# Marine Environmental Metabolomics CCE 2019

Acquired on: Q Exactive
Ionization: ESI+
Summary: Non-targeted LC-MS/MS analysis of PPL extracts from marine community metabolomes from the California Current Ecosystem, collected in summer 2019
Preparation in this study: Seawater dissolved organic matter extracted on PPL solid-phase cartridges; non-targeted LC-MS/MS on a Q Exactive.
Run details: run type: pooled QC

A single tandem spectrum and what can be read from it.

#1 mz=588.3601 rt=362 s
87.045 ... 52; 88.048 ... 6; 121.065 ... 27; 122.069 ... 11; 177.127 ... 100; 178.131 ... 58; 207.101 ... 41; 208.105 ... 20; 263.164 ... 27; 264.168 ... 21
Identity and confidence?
Fragments with one fitting formula: 121.065 C8H9O+, 87.045 C4H7O2+. Formula: undetermined. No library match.
